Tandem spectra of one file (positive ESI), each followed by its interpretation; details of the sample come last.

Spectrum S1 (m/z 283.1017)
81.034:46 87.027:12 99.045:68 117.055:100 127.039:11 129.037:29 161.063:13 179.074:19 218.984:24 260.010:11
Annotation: Ion formula probably C10H19O9+. Estimated probability 0.84. Retention time: 0.6 min.
Peaks:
m/z 81.034 C5H5O+
m/z 99.045 C5H7O2+
m/z 117.055 C5H9O3+
m/z 127.039 C6H7O3+

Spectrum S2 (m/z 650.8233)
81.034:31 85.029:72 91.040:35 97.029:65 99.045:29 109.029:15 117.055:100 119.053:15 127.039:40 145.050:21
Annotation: Fragments with one fitting formula: 145.050 C6H9O4+, 127.039 C6H7O3+, 117.055 C5H9O3+, 109.029 C6H5O2+, 99.045 C5H7O2+, 97.029 C5H5O2+, 91.040 C3H7O3+, 85.029 C4H5O2+, 81.034 C5H5O+. Retention time: 0.5 min.

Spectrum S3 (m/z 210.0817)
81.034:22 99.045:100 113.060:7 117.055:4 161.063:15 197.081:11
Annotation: No annotation. Retention time: 0.6 min.

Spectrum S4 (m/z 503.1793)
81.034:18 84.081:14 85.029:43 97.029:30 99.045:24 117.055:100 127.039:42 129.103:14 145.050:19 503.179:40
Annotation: Fragments with one fitting formula: 145.050 C6H9O4+, 127.039 C6H7O3+, 117.055 C5H9O3+, 99.045 C5H7O2+, 97.029 C5H5O2+, 85.029 C4H5O2+, 81.034 C5H5O+. Retention time: 0.6 min.

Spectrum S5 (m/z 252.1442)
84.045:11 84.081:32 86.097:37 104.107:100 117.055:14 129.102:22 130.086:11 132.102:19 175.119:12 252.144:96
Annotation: C10H22NO6+; most likely C10H22NO6 as [M]+. No structure assigned. A better scan would help confirm this. Estimated probability 0.74. Retention time: 0.6 min.
Peaks:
m/z 84.045 C4H6NO+
m/z 84.081 C5H10N+
m/z 86.097 C5H12N+
m/z 104.107 C5H14NO+
m/z 117.055 C5H9O3+
m/z 130.086 C6H12NO2+
m/z 132.102 C6H14NO2+
m/z 252.144 precursor
Chance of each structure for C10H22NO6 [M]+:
C[N+](C)(C)CCOC(=O)C(O)C(O)C(O)CO (in silico) 0.14
not listed 0.86

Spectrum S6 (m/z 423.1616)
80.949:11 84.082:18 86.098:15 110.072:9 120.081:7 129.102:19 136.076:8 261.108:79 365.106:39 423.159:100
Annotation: Fragments with one fitting formula: 136.076 C8H10NO+, 110.072 C5H8N3+. Retention time: 0.7 min.

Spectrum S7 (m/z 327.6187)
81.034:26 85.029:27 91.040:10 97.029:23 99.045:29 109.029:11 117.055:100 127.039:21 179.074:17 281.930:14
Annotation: Fragments with one fitting formula: 127.039 C6H7O3+, 117.055 C5H9O3+, 109.029 C6H5O2+, 99.045 C5H7O2+, 97.029 C5H5O2+, 91.040 C3H7O3+, 85.029 C4H5O2+, 81.034 C5H5O+. Retention time: 0.6 min.

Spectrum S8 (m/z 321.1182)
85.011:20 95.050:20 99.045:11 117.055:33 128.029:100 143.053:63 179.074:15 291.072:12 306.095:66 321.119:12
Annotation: Ion formula probably C10H23N2NaO6P+. This ion alone may not settle the call. Retention time: 0.5 min.

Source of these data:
Species named by the depositors: Lingulodinium
Mass spectrometer: Q Exactive
Material: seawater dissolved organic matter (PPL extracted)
Method: positive mode
Setting: coastal pier, red tide bloom
Study: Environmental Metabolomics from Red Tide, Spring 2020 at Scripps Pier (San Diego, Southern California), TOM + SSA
